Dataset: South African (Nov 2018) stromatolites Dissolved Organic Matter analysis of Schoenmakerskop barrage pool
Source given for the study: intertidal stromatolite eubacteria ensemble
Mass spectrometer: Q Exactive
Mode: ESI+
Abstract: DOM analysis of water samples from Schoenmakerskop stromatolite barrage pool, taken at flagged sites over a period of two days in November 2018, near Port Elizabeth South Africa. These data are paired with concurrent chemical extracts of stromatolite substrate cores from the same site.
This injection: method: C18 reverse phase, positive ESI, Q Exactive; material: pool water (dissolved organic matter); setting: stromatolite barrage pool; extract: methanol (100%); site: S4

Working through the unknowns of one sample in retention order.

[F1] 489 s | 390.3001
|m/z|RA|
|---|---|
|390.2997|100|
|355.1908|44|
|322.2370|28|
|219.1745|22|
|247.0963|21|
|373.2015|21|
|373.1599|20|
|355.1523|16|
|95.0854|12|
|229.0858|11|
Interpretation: Best ion formula, uncertain: C24H40NO3+.

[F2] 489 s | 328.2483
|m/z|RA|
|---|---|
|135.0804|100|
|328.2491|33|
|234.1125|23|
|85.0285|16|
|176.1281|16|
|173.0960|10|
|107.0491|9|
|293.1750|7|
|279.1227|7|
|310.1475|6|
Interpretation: The ion is C18H34NO4+. A better scan would help confirm this.
Assigned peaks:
- 85.0285 C4H5O2+
- 107.0491 C7H7O+
- 135.0804 C9H11O+ (loss of C9H23NO3)
- 173.0960 C12H13O+ (loss of C6H21NO3)
- 176.1281 C8H18NO3+ (loss of C10H16O)
- 328.2491 C18H34NO4+ precursor

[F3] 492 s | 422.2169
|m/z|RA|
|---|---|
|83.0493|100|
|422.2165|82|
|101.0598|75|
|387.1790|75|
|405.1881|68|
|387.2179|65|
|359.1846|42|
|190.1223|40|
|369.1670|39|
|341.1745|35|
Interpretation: Best ion formula, uncertain: C22H32NO7+.
Assigned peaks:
- 83.0493 C5H7O+
- 101.0598 C5H9O2+
- 190.1223 C12H16NO+
- 341.1745 C21H25O4+ (loss of CH7NO3)
- 359.1846 C21H27O5+ (loss of CH5NO2)
- 387.1790 C22H27O6+ (loss of H2O + NH3)
- 422.2165 C22H32NO7+ precursor

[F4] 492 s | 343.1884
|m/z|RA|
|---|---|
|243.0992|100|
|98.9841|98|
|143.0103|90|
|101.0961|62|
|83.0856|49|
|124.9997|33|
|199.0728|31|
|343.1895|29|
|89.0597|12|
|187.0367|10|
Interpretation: Tentatively bis(2-butoxyethyl) 2-hydroxyethyl phosphate, CCCCOCCOP(=O)(OCCO)OCCOCCCC (C14H31O7P, [M+H]+). Likely class: Organic phosphoric acids and derivatives.
Assigned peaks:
- 83.0856 C6H11+
- 89.0597 C4H9O2+
- 98.9841 H4O4P+
- 101.0961 C6H13O+
- 124.9997 C2H6O4P+
- 143.0103 C2H8O5P+
- 187.0367 C4H12O6P+ (loss of C10H20O)
- 199.0728 C6H16O5P+ (loss of C8H16O2)
- 243.0992 C8H20O6P+ (loss of C6H12O)
- 343.1895 C14H32O7P+ precursor
Structure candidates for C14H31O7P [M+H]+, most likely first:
- 63% bis(2-butoxyethyl) 2-hydroxyethyl phosphate, CCCCOCCOP(=O)(OCCO)OCCOCCCC
- 5% CCCCOCCOCCOP(=O)(O)OCCOCCCC (in silico)
- 32% something else

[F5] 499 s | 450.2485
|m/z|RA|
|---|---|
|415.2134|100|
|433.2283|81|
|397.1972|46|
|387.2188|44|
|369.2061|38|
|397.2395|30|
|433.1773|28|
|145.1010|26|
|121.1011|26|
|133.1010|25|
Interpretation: Likely formula C24H32O7 ([M+NH4]+, ion C24H36NO7+).
Assigned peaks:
- 121.1011 C9H13+
- 133.1010 C10H13+
- 145.1010 C11H13+
- 369.2061 C23H29O4+ (loss of CH7NO3)

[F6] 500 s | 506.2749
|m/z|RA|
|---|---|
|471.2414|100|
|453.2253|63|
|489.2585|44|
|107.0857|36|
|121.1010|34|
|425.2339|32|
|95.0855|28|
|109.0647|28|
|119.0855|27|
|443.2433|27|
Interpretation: Best ion formula, uncertain: C27H40NO8+.
Assigned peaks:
- 95.0855 C7H11+
- 107.0857 C8H11+
- 109.0647 C7H9O+
- 119.0855 C9H11+
- 121.1010 C9H13+
- 443.2433 C26H35O6+ (loss of CH5NO2)

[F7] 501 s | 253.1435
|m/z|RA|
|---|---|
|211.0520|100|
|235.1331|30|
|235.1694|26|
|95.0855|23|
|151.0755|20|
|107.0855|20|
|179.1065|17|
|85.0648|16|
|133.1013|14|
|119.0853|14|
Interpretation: The ion is C14H21O4+.
Assigned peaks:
- 85.0648 C5H9O+ (loss of C9H12O3)
- 95.0855 C7H11+ (loss of C7H10O4)
- 107.0855 C8H11+ (loss of C6H10O4)
- 119.0853 C9H11+ (loss of C5H10O4)
- 133.1013 C10H13+ (loss of C4H8O4)
- 151.0755 C9H11O2+ (loss of C5H10O2)
- 179.1065 C11H15O2+ (loss of C3H6O2)
- 235.1331 C14H19O3+ (loss of H2O)

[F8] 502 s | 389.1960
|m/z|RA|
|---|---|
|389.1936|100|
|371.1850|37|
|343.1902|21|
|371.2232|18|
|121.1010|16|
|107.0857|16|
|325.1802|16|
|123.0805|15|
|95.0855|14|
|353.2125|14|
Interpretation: Likely formula C22H28O6 ([M+H]+, ion C22H29O6+).
Assigned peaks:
- 95.0855 C7H11+
- 107.0857 C8H11+
- 121.1010 C9H13+
- 123.0805 C8H11O+
- 325.1802 C21H25O3+ (loss of CH2O2 + H2O)
- 343.1902 C21H27O4+ (loss of CH2O2)
- 371.1850 C22H27O5+ (loss of H2O)
- 389.1936 C22H29O6+ precursor
Structure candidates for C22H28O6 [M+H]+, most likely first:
- 44% Quassin, COC1=CC(C)C2CC3OC(=O)CC4C(C)=C(OC)C(=O)C(C2(C)C1=O)C34C
- 5% COC1=CC(C)C2CC3OC(=O)C=C4C(C)C5OCOC5C(C43C)C2(C)C1=O
- 51% something else

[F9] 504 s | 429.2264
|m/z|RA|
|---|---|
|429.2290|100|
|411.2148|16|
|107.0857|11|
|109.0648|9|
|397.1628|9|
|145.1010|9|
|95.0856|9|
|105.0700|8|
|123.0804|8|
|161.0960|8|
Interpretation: Best ion formula, uncertain: C25H33O6+. A better scan would help confirm this.
Assigned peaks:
- 95.0856 C7H11+
- 105.0700 C8H9+
- 107.0857 C8H11+
- 109.0648 C7H9O+
- 123.0804 C8H11O+
- 145.1010 C11H13+
- 161.0960 C11H13O+
- 429.2290 C25H33O6+ precursor

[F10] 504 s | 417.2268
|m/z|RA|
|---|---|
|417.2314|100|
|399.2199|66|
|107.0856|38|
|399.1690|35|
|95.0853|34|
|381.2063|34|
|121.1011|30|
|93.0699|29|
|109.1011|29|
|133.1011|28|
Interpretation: Precursor loses 2 H2O to 381.2063. Small ions: 133.1011 C10H13+, 121.1011 C9H13+, 109.1011 C8H13+, 107.0856 C8H11+, 95.0853 C7H11+, 93.0699 C7H9+.

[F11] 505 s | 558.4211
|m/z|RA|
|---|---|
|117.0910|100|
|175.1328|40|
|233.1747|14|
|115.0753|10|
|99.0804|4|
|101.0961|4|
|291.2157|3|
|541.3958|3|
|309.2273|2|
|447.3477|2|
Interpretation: Tentatively PPG (9), CC(O)COC(C)COC(C)COC(C)COC(C)COC(C)COC(C)COC(C)COC(C)CO (C27H56O10, [M+NH4]+). Likely class: Organooxygen compounds.
Assigned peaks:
- 99.0804 C6H11O+
- 101.0961 C6H13O+
- 115.0753 C6H11O2+
- 117.0910 C6H13O2+
- 175.1328 C9H19O3+
- 233.1747 C12H25O4+
Structure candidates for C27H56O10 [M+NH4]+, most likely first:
- 67% PPG (9), CC(O)COC(C)COC(C)COC(C)COC(C)COC(C)COC(C)COC(C)COC(C)CO
- 33% something else

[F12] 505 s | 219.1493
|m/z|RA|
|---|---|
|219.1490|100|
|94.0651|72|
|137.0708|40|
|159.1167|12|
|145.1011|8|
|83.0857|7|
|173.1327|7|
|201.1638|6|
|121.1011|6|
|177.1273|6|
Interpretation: [M+H]+ of C13H18N2O, probably 1-cyclohexyl-3-phenylurea, O=C(Nc1ccccc1)NC1CCCCC1. Likely class: Benzene and substituted derivatives.
Assigned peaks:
- 83.0857 C6H11+ (loss of C7H8N2O)
- 94.0651 C6H8N+ (loss of C7H11NO)
- 121.1011 C9H13+ (loss of C4H6N2O)
- 137.0708 C7H9N2O+ (loss of C6H10)
- 145.1011 C11H13+ (loss of C2H6N2O)
- 159.1167 C12H15+ (loss of CH4N2O)
- 177.1273 C12H17O+ (loss of CH2N2)
- 219.1490 C13H19N2O+ precursor
Structure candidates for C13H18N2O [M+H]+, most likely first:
- 77% 1-cyclohexyl-3-phenylurea, O=C(Nc1ccccc1)NC1CCCCC1
- 23% something else

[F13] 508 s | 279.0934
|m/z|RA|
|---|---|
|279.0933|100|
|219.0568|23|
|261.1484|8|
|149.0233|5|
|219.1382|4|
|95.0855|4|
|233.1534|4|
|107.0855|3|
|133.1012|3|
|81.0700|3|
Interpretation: The ion is C18H16OP+.

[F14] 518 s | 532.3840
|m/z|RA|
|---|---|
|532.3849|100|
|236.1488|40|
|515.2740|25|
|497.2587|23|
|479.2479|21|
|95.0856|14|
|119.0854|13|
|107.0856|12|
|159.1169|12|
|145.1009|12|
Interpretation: Small ions: 159.1169 C12H15+, 145.1009 C11H13+, 119.0854 C9H11+, 107.0856 C8H11+, 95.0856 C7H11+.

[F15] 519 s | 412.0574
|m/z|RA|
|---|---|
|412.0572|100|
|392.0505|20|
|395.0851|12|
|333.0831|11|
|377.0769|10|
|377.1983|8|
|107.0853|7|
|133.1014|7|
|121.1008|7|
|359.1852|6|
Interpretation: The ion is C17H13F3N3O4S+. A better scan would help confirm this.

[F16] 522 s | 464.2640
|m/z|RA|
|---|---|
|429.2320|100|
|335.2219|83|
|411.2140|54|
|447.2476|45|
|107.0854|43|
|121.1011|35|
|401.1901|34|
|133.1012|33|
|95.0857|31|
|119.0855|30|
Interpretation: Likely formula C25H34O7 ([M+NH4]+, ion C25H38NO7+).
Assigned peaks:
- 95.0857 C7H11+
- 107.0854 C8H11+
- 119.0855 C9H11+
- 121.1011 C9H13+
- 133.1012 C10H13+
- 335.2219 C20H31O4+ (loss of C5H7NO3)

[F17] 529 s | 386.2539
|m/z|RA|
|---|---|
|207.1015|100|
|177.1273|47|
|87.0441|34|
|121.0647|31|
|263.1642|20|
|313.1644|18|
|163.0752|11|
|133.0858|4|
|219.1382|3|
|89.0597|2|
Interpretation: [M+NH4]+ of C20H32O6, probably Cc1cc(CCC(=O)OCCOCCOCCO)cc(C(C)(C)C)c1O. Likely class: Benzene and substituted derivatives.
Assigned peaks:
- 87.0441 C4H7O2+
- 121.0647 C8H9O+
- 163.0752 C10H11O2+
- 177.1273 C12H17O+ from *Cc1cc(C)c(O)c(C(C)(C)C)c1
- 207.1015 C12H15O3+ (loss of C8H21NO3)
- 313.1644 C16H25O6+ from *c1cc(CCC(=O)OCCOCCOCCO)cc(C)c1O
Structure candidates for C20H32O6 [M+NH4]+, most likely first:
- 80% Cc1cc(CCC(=O)OCCOCCOCCO)cc(C(C)(C)C)c1O
- 20% something else

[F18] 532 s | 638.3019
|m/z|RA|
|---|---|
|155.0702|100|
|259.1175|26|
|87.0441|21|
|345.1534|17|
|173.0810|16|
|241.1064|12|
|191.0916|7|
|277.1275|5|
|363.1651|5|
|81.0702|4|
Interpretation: [M+NH4]+ of C28H44O15, probably CC(O)CC(=O)OC(C)CC(=O)OC(C)CC(=O)OC(C)CC(=O)OC(C)CC(=O)OC(C)CC(=O)OC(C)CC(=O)O. Likely class: Carboxylic acids and derivatives.
Assigned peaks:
- 87.0441 C4H7O2+
- 155.0702 C8H11O3+
- 173.0810 C8H13O4+
- 191.0916 C8H15O5+
- 241.1064 C12H17O5+
- 259.1175 C12H19O6+
- 277.1275 C12H21O7+
- 345.1534 C16H25O8+
- 363.1651 C16H27O9+
Structure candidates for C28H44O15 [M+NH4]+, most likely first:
- 75% CC(O)CC(=O)OC(C)CC(=O)OC(C)CC(=O)OC(C)CC(=O)OC(C)CC(=O)OC(C)CC(=O)OC(C)CC(=O)O
- 25% something else

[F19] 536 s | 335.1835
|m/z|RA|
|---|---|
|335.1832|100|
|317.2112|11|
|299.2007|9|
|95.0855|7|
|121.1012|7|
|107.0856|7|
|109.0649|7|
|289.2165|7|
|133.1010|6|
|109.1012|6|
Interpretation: Likely formula C17H28O5 ([M+Na]+, ion C17H28NaO5+). Another ion of the same compound would help confirm this.
Assigned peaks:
- 95.0855 C7H11+
- 107.0856 C8H11+
- 109.0649 C7H9O+
- 109.1012 C8H13+
- 121.1012 C9H13+
- 133.1010 C10H13+
- 335.1832 C17H28NaO5+ precursor

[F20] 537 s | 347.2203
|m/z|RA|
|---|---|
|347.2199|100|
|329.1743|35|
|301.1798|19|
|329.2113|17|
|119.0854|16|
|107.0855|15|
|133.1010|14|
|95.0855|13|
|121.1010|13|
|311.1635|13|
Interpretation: Best ion formula, uncertain: C19H32NaO4+. Another ion of the same compound would help confirm this.
Assigned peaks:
- 95.0855 C7H11+
- 107.0855 C8H11+
- 119.0854 C9H11+
- 121.1010 C9H13+
- 133.1010 C10H13+
- 347.2199 C19H32NaO4+ precursor

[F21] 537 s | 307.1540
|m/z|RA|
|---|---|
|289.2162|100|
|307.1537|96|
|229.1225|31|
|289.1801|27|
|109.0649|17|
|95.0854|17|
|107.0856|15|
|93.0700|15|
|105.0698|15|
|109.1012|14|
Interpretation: Likely formula C17H22O5 ([M+H]+, ion C17H23O5+).
Assigned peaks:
- 93.0700 C7H9+
- 95.0854 C7H11+
- 105.0698 C8H9+
- 107.0856 C8H11+
- 109.0649 C7H9O+ (loss of C10H14O4)
- 109.1012 C8H13+ (loss of C9H10O5)
- 229.1225 C15H17O2+ (loss of C2H6O3)
- 307.1537 C17H23O5+ precursor

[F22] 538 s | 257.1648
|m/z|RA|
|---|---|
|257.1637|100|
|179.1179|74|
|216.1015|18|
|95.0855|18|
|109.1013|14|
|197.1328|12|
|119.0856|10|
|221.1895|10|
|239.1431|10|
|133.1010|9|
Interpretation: Ranked ion formulas (unconfirmed): C16H21N2O+ 0.52. Top candidate: [M+H]+ of C16H20N2O. If C16H21N2O+: peaks explained: 197.1328 C15H17+, 179.1179 C10H15N2O+, 133.1010 C10H13+, 119.0856 C9H11+, 109.1013 C8H13+, 95.0855 C7H11+. Precursor loses C6H6 to 179.1179.

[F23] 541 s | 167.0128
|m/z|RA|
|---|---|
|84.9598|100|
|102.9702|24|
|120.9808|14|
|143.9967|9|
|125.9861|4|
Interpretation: Reads as inorganic or metal-containing ion.

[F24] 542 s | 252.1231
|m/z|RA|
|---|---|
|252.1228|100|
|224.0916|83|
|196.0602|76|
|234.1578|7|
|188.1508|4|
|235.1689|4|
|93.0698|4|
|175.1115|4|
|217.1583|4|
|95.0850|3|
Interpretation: [M+H]+ of C13H17NO4, probably CCOC(=O)c1cc(C(=O)OCC)c(C)nc1C.
Assigned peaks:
- 93.0698 C7H9+ (loss of C6H9NO4)
- 175.1115 C12H15O+ (loss of CH3NO3)
- 196.0602 C9H10NO4+ (loss of C4H8)
- 224.0916 C11H14NO4+ (loss of C2H4)
- 252.1228 C13H18NO4+ precursor
Structure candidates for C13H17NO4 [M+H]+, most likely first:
- 70% CCOC(=O)c1cc(C(=O)OCC)c(C)nc1C
- 8% diethyl 2-ethylpyridine-3,5-dicarboxylate, CCOC(=O)c1cnc(CC)c(C(=O)OCC)c1
- 22% something else

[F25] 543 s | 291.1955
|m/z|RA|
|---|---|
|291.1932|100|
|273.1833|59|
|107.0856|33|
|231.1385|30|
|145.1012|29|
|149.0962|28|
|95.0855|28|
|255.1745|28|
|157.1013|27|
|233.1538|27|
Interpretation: Precursor loses 2 H2O to 255.1745. Small ions: 157.1013 C12H13+, 149.0962 C10H13O+, 145.1012 C11H13+, 107.0856 C8H11+, 95.0855 C7H11+.

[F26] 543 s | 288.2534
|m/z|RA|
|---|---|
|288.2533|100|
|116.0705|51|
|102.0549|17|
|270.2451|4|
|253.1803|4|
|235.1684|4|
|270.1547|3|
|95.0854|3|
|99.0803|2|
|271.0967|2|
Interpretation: [M+H]+ of C16H33NO3; a weak lead is 2-(dodecylamino)-3-hydroxybutanoic acid, CCCCCCCCCCCCNC(C(=O)O)C(C)O or something close to it.
Assigned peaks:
- 95.0854 C7H11+ (loss of C9H23NO3)
- 99.0803 C6H11O+ (loss of C10H23NO2)
- 102.0549 C4H8NO2+ (loss of C12H26O)
- 116.0705 C5H10NO2+ (loss of C11H24O)
- 288.2533 C16H34NO3+ precursor
Structure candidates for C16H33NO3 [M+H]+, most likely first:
- 54% 2-(dodecylamino)-3-hydroxybutanoic acid, CCCCCCCCCCCCNC(C(=O)O)C(C)O
- 46% something else

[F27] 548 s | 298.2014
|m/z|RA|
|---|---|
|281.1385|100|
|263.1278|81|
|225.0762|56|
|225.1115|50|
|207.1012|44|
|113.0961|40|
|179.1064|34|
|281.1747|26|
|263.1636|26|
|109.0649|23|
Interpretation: Likely formula C16H24O4 ([M+NH4]+, ion C16H28NO4+).
Assigned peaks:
- 109.0649 C7H9O+ (loss of C9H19NO3)
- 113.0961 C7H13O+ (loss of C9H15NO3)
- 179.1064 C11H15O2+ (loss of C5H13NO2)
- 225.1115 C12H17O4+ (loss of C4H11N)
- 263.1636 C16H23O3+ (loss of H2O + NH3)
- 281.1747 C16H25O4+ (loss of NH3)

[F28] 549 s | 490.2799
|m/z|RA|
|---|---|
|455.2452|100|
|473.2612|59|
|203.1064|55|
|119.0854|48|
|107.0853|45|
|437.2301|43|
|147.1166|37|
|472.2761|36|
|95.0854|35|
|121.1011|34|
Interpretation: Best ion formula, uncertain: C27H40NO7+.
Assigned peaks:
- 95.0854 C7H11+
- 107.0853 C8H11+
- 119.0854 C9H11+
- 121.1011 C9H13+
- 147.1166 C11H15+
- 203.1064 C13H15O2+

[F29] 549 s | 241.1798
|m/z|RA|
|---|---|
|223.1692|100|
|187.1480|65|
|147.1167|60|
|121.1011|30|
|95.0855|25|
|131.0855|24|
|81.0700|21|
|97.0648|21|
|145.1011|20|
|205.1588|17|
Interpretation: Tentatively the lipid FA 14:2;O (C14H24O3, [M+H]+).
Assigned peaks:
- 81.0700 C6H9+ (loss of C8H16O3)
- 95.0855 C7H11+ (loss of C7H14O3)
- 97.0648 C6H9O+ (loss of C8H16O2)
- 121.1011 C9H13+ (loss of C5H12O3)
- 131.0855 C10H11+ (loss of C4H14O3)
- 145.1011 C11H13+ (loss of C3H12O3)
- 147.1167 C11H15+ (loss of C3H10O3)
- 187.1480 C14H19+ (loss of 3 H2O)
- 205.1588 C14H21O+ (loss of 2 H2O)
- 223.1692 C14H23O2+ (loss of H2O)

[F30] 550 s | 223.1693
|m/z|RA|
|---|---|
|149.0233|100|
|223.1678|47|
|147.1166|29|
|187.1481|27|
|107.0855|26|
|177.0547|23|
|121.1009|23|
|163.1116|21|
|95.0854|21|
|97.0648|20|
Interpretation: The ion is C14H23O2+.
Assigned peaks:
- 95.0854 C7H11+ (loss of C7H12O2)
- 97.0648 C6H9O+ (loss of C8H14O)
- 107.0855 C8H11+ (loss of C6H12O2)
- 121.1009 C9H13+ (loss of C5H10O2)
- 147.1166 C11H15+ (loss of C3H8O2)
- 163.1116 C11H15O+ (loss of C3H8O)
- 187.1481 C14H19+ (loss of 2 H2O)
- 223.1678 C14H23O2+ precursor
